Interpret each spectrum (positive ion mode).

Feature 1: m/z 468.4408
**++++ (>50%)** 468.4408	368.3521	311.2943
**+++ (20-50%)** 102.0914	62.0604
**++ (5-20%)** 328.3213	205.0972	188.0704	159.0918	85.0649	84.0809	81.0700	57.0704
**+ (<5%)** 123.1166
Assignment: Likely CCCCCCCCCCCCCCCCCC(=O)OCCN1C(C)(C)CC(O)CC1(C)C or a close isomer (C29H57NO3, [M+H]+). It comes off at 484 s.
Structure candidates for C29H57NO3 [M+H]+, most likely first: 0.71 CCCCCCCCCCCCCCCCCC(=O)OCCN1C(C)(C)CC(O)CC1(C)C | 0.29 none of these
Peak assignments: m/z 57.0704 C4H9+ | m/z 62.0604 C2H8NO+ | m/z 81.0700 C6H9+ | m/z 84.0809 C5H10N+ | m/z 85.0649 C5H9O+ | m/z 102.0914 C5H12NO+ | m/z 123.1166 C9H15+ | m/z 311.2943 C20H39O2+ | m/z 328.3213 C20H42NO2+ | m/z 368.3521 C23H46NO2+ | m/z 468.4408 C29H58NO3+ (precursor)

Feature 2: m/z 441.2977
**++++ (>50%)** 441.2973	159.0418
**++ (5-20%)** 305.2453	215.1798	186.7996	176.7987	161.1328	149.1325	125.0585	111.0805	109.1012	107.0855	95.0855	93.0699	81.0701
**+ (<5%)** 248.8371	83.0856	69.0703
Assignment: Ion formula probably C26H42NaO4+. It comes off at 512 s.
Peak assignments: m/z 69.0703 C5H9+ | m/z 81.0701 C6H9+ | m/z 83.0856 C6H11+ | m/z 93.0699 C7H9+ | m/z 95.0855 C7H11+ | m/z 107.0855 C8H11+ | m/z 109.1012 C8H13+ | m/z 111.0805 C7H11O+ | m/z 149.1325 C11H17+ | m/z 159.0418 C8H8NaO2+ | m/z 161.1328 C12H17+ | m/z 215.1798 C16H23+ | m/z 305.2453 C18H34NaO2+ | m/z 441.2973 C26H42NaO4+ (precursor)

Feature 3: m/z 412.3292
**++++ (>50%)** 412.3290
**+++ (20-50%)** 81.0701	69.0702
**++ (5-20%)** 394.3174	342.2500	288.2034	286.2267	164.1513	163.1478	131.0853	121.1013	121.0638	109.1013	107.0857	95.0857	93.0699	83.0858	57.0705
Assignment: The ion is C28H43O2+. The selected precursor is its M+1 isotope peak. It comes off at 477 s.

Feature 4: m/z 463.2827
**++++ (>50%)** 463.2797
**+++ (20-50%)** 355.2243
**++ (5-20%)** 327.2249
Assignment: Ion formula probably C28H40NaO4+. This scan alone may not settle the call. It comes off at 502 s.
Structure candidates for C28H40O4 [M+Na]+, most likely first: 0.16 Jiangxienone, CC(C)C(C)C=CC(C)C1CCC2C(=CC(=O)OC3(C)CCC=CC3=O)C(=O)CCC21C | 0.03 CCCCCC=CCC1OC1C=CC(CC=CCCCC(=O)OC)OCc1ccccc1 | 0.81 none of these
Peak assignments: m/z 355.2243 C21H32NaO3+ | m/z 463.2797 C28H40NaO4+ (precursor)

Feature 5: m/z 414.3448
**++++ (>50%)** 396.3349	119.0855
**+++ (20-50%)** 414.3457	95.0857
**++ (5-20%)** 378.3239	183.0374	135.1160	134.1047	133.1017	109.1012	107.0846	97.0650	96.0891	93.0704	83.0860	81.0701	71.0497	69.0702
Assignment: The ion is C28H45O2+. The selected precursor is its M+1 isotope peak. It comes off at 494 s.

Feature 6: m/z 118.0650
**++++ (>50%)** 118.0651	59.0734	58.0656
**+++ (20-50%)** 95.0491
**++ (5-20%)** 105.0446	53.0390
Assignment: The ion is C8H8N+. It comes off at 483 s.

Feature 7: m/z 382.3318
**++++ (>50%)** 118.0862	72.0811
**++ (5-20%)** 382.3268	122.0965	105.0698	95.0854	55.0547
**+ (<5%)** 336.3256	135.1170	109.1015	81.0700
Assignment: Probably FA 18:1 amide of valine, C23H43NO3, as [M+H]+. It comes off at 489 s.
Peak assignments: m/z 55.0547 C4H7+ | m/z 72.0811 C4H10N+ | m/z 81.0700 C6H9+ | m/z 95.0854 C7H11+ | m/z 105.0698 C8H9+ | m/z 118.0862 C5H12NO2+ | m/z 122.0965 C8H12N+

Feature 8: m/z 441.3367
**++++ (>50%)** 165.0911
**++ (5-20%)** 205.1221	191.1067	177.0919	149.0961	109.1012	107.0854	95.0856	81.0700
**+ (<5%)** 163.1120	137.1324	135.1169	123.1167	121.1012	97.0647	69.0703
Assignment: Tentatively 13'-hydroxy-alpha-tocotrienol, CC(=CCCC(C)=CCCC(C)=CCCC1(C)CCc2c(C)c(O)c(C)c(C)c2O1)CO or a related isomer (C29H44O3, [M+H]+). It comes off at 502 s.
Structure candidates for C29H44O3 [M+H]+, most likely first: 0.28 13'-hydroxy-alpha-tocotrienol, CC(=CCCC(C)=CCCC(C)=CCCC1(C)CCc2c(C)c(O)c(C)c(C)c2O1)CO | 0.06 Vatiquinone, CC(C)=CCCC(C)=CCCC(C)=CCCC(C)(O)CCC1=C(C)C(=O)C(C)=C(C)C1=O | 0.66 none of these
Peak assignments: m/z 69.0703 C5H9+ | m/z 81.0700 C6H9+ | m/z 95.0856 C7H11+ | m/z 97.0647 C6H9O+ | m/z 107.0854 C8H11+ | m/z 109.1012 C8H13+ | m/z 135.1169 C10H15+ | m/z 149.0961 C10H13O+ | m/z 165.0911 C10H13O2+ | m/z 177.0919 C11H13O2+ | m/z 191.1067 C12H15O2+ | m/z 205.1221 C13H17O2+

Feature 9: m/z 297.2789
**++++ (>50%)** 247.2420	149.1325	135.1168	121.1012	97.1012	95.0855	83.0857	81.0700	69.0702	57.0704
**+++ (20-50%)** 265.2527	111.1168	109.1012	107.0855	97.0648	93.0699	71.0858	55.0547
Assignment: A weak lead: FA 18:1 methyl ester, C19H36O2, [M+H]+. It comes off at 479 s.
Peak assignments: m/z 55.0547 C4H7+ | m/z 57.0704 C4H9+ | m/z 69.0702 C5H9+ | m/z 71.0858 C5H11+ | m/z 81.0700 C6H9+ | m/z 83.0857 C6H11+ | m/z 93.0699 C7H9+ | m/z 95.0855 C7H11+ | m/z 97.0648 C6H9O+ | m/z 97.1012 C7H13+ | m/z 107.0855 C8H11+ | m/z 109.1012 C8H13+ | m/z 111.1168 C8H15+ | m/z 135.1168 C10H15+ | m/z 149.1325 C11H17+ | m/z 247.2420 C18H31+ (loss of CH6O2) | m/z 265.2527 C18H33O+ (loss of CH4O)

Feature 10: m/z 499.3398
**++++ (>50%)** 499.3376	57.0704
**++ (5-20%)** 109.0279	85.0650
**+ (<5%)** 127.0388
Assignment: Ion formula probably C29H48NaO5+. Another ion of the same compound would help confirm this. It comes off at 475 s.
Peak assignments: m/z 57.0704 C4H9+ | m/z 85.0650 C5H9O+ | m/z 109.0279 C6H5O2+ | m/z 127.0388 C6H7O3+ | m/z 499.3376 C29H48NaO5+ (precursor)

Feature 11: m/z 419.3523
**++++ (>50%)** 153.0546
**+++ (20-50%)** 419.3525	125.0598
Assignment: Ion formula probably C27H47O3+. It comes off at 511 s.
Peak assignments: m/z 125.0598 C7H9O2+ | m/z 153.0546 C8H9O3+ | m/z 419.3525 C27H47O3+ (precursor)

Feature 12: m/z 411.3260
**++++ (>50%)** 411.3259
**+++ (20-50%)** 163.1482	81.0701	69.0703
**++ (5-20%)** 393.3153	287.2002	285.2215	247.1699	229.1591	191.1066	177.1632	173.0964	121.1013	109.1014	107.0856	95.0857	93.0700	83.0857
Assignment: The ion is C28H43O2+. This scan alone may not settle the call. It comes off at 477 s.
Peak assignments: m/z 69.0703 C5H9+ | m/z 81.0701 C6H9+ | m/z 83.0857 C6H11+ | m/z 93.0700 C7H9+ | m/z 95.0857 C7H11+ | m/z 107.0856 C8H11+ | m/z 109.1014 C8H13+ | m/z 163.1482 C12H19+ | m/z 173.0964 C12H13O+ | m/z 177.1632 C13H21+ | m/z 191.1066 C12H15O2+ | m/z 229.1591 C16H21O+ | m/z 247.1699 C16H23O2+ | m/z 285.2215 C20H29O+ | m/z 287.2002 C19H27O2+ | m/z 393.3153 C28H41O+ (loss of H2O) | m/z 411.3259 C28H43O2+ (precursor)

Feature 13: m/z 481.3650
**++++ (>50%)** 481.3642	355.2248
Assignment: Tentative formulas, best first: C25H54O6P+, score 0.46. It comes off at 468 s.

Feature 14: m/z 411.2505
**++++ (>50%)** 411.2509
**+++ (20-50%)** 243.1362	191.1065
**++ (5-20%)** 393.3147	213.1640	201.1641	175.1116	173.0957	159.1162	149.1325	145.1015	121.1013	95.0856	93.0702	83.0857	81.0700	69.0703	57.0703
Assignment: Ion formula probably C24H36NaO4+. It comes off at 491 s.
Peak assignments: m/z 57.0703 C4H9+ | m/z 69.0703 C5H9+ | m/z 81.0700 C6H9+ | m/z 83.0857 C6H11+ | m/z 93.0702 C7H9+ | m/z 95.0856 C7H11+ | m/z 145.1015 C11H13+ | m/z 149.1325 C11H17+ | m/z 159.1162 C12H15+ | m/z 173.0957 C12H13O+ | m/z 175.1116 C12H15O+ | m/z 191.1065 C12H15O2+ | m/z 201.1641 C15H21+ | m/z 213.1640 C16H21+ | m/z 243.1362 C14H20NaO2+ | m/z 411.2509 C24H36NaO4+ (precursor)

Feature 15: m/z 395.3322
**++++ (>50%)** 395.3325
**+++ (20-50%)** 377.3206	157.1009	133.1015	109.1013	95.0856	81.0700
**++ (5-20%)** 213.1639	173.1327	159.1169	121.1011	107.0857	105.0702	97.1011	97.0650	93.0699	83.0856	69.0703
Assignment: The ion is C28H43O+. This scan alone may not settle the call. It comes off at 493 s.
Peak assignments: m/z 69.0703 C5H9+ | m/z 81.0700 C6H9+ | m/z 83.0856 C6H11+ | m/z 93.0699 C7H9+ | m/z 95.0856 C7H11+ | m/z 97.0650 C6H9O+ | m/z 97.1011 C7H13+ | m/z 105.0702 C8H9+ | m/z 107.0857 C8H11+ | m/z 109.1013 C8H13+ | m/z 133.1015 C10H13+ | m/z 157.1009 C12H13+ | m/z 159.1169 C12H15+ | m/z 173.1327 C13H17+ | m/z 213.1639 C16H21+ | m/z 377.3206 C28H41+ (loss of H2O) | m/z 395.3325 C28H43O+ (precursor)

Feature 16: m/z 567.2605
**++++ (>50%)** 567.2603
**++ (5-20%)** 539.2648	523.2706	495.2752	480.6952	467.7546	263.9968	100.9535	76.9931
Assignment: Ion C33H35N4O5+, likely [M+H]+ of C33H34N4O5; structure open. This scan alone may not settle the call. It comes off at 470 s.
Structure candidates for C33H34N4O5 [M+H]+, most likely first: 0.10 C=Cc1c2[nH]c(c1C)C=C1NC(=C3c4[nH]c(c(C)c4C(=O)C3C(=O)O)C=c3[nH]c(c(C)c3C)=C2)C(CCC(=O)O)C1C | 0.09 C=Cc1c2[nH]c(c1C)C=C1NC(=C3c4[nH]c(c(C)c4C(=O)C3C(=O)O)C=c3cc(C)c([nH]3)=C2)C(CCC(=O)OC)C1C | 0.07 C=Cc1c(C)c2[nH]c1=Cc1[nH]c(c(CC)c1C)CC1=C(C)c3c(O)oc(=O)c(c3=N1)=C1N=C(C=2)C(C)C1CCC(=O)O | 0.06 C=Cc1c2[nH]c(c1C)C=c1[nH]c(c(C)c1C=O)=Cc1[nH]c(c(CCC(=O)O)c1C)C=c1[nH]c(c(C)c1CCC(=O)O)=C2 | 0.68 none of these
Peak assignments: m/z 495.2752 C31H35N4O2+ (loss of C2O3) | m/z 523.2706 C32H35N4O3+ (loss of CO2) | m/z 539.2648 C32H35N4O4+ (loss of CO) | m/z 567.2603 C33H35N4O5+ (precursor)

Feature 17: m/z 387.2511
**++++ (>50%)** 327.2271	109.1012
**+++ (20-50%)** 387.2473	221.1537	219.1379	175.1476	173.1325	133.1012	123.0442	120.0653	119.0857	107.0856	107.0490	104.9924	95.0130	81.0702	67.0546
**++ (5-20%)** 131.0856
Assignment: Fragments with one fitting formula: 173.1325 C13H17+, 133.1012 C10H13+, 131.0856 C10H11+, 123.0442 C7H7O2+, 120.0653 C4H10NO3+, 119.0857 C9H11+, 109.1012 C8H13+, 107.0856 C8H11+, 107.0490 C7H7O+, 95.0130 C5H3O2+, 81.0702 C6H9+, 67.0546 C5H7+. It comes off at 476 s.

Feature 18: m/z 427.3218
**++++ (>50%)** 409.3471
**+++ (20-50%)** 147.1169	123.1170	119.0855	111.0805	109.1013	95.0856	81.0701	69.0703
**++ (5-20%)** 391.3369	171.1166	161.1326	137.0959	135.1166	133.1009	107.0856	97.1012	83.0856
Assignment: The ion is C28H43O3+. It comes off at 516 s.
Peak assignments: m/z 69.0703 C5H9+ | m/z 81.0701 C6H9+ | m/z 83.0856 C6H11+ | m/z 95.0856 C7H11+ | m/z 97.1012 C7H13+ | m/z 107.0856 C8H11+ | m/z 109.1013 C8H13+ | m/z 111.0805 C7H11O+ | m/z 119.0855 C9H11+ | m/z 123.1170 C9H15+ | m/z 133.1009 C10H13+ | m/z 135.1166 C10H15+ | m/z 137.0959 C9H13O+ | m/z 147.1169 C11H15+ | m/z 161.1326 C12H17+ | m/z 171.1166 C13H15+

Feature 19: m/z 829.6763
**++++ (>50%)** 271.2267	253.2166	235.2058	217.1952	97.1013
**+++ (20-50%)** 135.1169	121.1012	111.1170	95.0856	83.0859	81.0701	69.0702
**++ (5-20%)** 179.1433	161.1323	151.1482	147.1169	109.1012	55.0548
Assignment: Fragments with one fitting formula: 161.1323 C12H17+, 151.1482 C11H19+, 147.1169 C11H15+, 135.1169 C10H15+, 111.1170 C8H15+, 109.1012 C8H13+, 97.1013 C7H13+, 95.0856 C7H11+, 83.0859 C6H11+, 81.0701 C6H9+, 69.0702 C5H9+, 55.0548 C4H7+. It comes off at 478 s.

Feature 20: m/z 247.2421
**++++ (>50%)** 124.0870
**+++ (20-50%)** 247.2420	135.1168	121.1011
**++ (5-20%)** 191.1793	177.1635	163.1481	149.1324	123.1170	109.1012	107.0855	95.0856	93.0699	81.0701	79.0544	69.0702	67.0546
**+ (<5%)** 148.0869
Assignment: The ion is C18H31+. It comes off at 504 s.
Structure candidates, most likely first: 0.16 octadeca-7,9,12-trien-6-ol, CCCCCC=CCC=CC=CC(O)CCCCC as [M+H-H2O]+ | 0.08 octadeca-9,12,15-trien-8-ol, CCC=CCC=CCC=CC(O)CCCCCCC as [M+H-H2O]+ | 0.06 octadeca-3,6,9,12-tetraene, CCC=CCC=CCC=CCC=CCCCCC as [M+H]+ | 0.70 none of these
Peak assignments: m/z 67.0546 C5H7+ | m/z 69.0702 C5H9+ | m/z 79.0544 C6H7+ | m/z 81.0701 C6H9+ | m/z 93.0699 C7H9+ | m/z 95.0856 C7H11+ | m/z 107.0855 C8H11+ | m/z 109.1012 C8H13+ | m/z 123.1170 C9H15+ | m/z 135.1168 C10H15+ | m/z 149.1324 C11H17+ (loss of C7H14) | m/z 163.1481 C12H19+ (loss of C6H12) | m/z 177.1635 C13H21+ (loss of C5H10) | m/z 191.1793 C14H23+ (loss of C4H8) | m/z 247.2420 C18H31+ (precursor)

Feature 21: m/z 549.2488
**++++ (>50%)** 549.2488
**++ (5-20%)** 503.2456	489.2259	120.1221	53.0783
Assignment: Ion formula probably C33H33N4O4+. This scan alone may not settle the call. It comes off at 505 s.

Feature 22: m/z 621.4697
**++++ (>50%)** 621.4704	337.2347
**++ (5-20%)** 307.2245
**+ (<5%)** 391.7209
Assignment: Ion formula probably C35H66NaO7+. It comes off at 484 s.
Peak assignments: m/z 307.2245 C17H32NaO3+ | m/z 337.2347 C18H34NaO4+ | m/z 621.4704 C35H66NaO7+ (precursor)

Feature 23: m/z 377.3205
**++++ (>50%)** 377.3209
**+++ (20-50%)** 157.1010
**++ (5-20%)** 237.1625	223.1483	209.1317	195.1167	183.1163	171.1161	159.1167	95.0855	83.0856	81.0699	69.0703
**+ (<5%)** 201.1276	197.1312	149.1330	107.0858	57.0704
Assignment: Ion C28H41+, likely [M+H-2H2O]+ of C28H44O2; structure open. This scan alone may not settle the call. It comes off at 484 s.
Structure candidates for C28H44O2 [M+H-2H2O]+, most likely first: 0.19 5,6-Epoxyergosterol, CC(C)C(C)C=CC(C)C1CCC2C3=CC4OC45CC(O)CCC5(C)C3CCC21C | 0.04 CC(C)C(C)C=CC(C)C1CCC2C3=CCC4(O)CC(O)CCC4(C)C3=CCC21C (in silico) | 0.04 CC(C)C(C)C=CC(C)C1CCC2C3=CC(O)C4=CC(O)CCC4(C)C3CCC21C (in silico) | 0.73 none of these
Peak assignments: m/z 57.0704 C4H9+ | m/z 69.0703 C5H9+ | m/z 81.0699 C6H9+ | m/z 83.0856 C6H11+ | m/z 95.0855 C7H11+ | m/z 107.0858 C8H11+ | m/z 149.1330 C11H17+ | m/z 157.1010 C12H13+ | m/z 159.1167 C12H15+ | m/z 171.1161 C13H15+ | m/z 183.1163 C14H15+ | m/z 195.1167 C15H15+ | m/z 209.1317 C16H17+ | m/z 223.1483 C17H19+ | m/z 377.3209 C28H41+ (precursor)

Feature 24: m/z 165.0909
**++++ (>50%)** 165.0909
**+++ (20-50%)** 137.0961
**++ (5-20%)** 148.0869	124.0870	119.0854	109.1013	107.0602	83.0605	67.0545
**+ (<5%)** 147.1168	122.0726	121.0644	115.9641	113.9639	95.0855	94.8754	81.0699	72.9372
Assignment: Ion C10H13O2+, likely [M+H]+ of C10H12O2; structure open. It comes off at 488 s.
Peak assignments: m/z 67.0545 C5H7+ (loss of C5H6O2) | m/z 81.0699 C6H9+ (loss of C4H4O2) | m/z 95.0855 C7H11+ (loss of C3H2O2) | m/z 109.1013 C8H13+ (loss of C2O2) | m/z 119.0854 C9H11+ (loss of CH2O2) | m/z 121.0644 C8H9O+ (loss of C2H4O) | m/z 122.0726 C8H10O+• | m/z 137.0961 C9H13O+ (loss of CO) | m/z 165.0909 C10H13O2+ (precursor)

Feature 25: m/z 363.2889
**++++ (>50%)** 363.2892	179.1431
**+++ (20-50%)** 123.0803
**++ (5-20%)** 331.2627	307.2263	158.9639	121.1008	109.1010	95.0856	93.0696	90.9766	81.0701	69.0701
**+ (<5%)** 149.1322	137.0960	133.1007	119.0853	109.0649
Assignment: Tentatively methyl 11-(3,4-dimethyl-5-pentylfuran-2-yl)undec-10-enoate, CCCCCc1oc(C=CCCCCCCCCC(=O)OC)c(C)c1C or a related isomer (C23H38O3, [M+H]+). Likely class: Fatty Acyls. It comes off at 483 s.
Structure candidates for C23H38O3 [M+H]+, most likely first: 0.56 methyl 11-(3,4-dimethyl-5-pentylfuran-2-yl)undec-10-enoate, CCCCCc1oc(C=CCCCCCCCCC(=O)OC)c(C)c1C | 0.44 none of these
Peak assignments: m/z 69.0701 C5H9+ | m/z 81.0701 C6H9+ | m/z 93.0696 C7H9+ | m/z 95.0856 C7H11+ | m/z 109.0649 C7H9O+ | m/z 109.1010 C8H13+ | m/z 119.0853 C9H11+ | m/z 123.0803 C8H11O+ | m/z 133.1007 C10H13+ | m/z 137.0960 C9H13O+ | m/z 149.1322 C11H17+ | m/z 179.1431 C12H19O+ | m/z 307.2263 C19H31O3+ (loss of C4H8) | m/z 331.2627 C22H35O2+ (loss of CH4O) | m/z 363.2892 C23H39O3+ (precursor)

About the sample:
Source given for the study: environmental samples
Acquired on: Q Exactive
Study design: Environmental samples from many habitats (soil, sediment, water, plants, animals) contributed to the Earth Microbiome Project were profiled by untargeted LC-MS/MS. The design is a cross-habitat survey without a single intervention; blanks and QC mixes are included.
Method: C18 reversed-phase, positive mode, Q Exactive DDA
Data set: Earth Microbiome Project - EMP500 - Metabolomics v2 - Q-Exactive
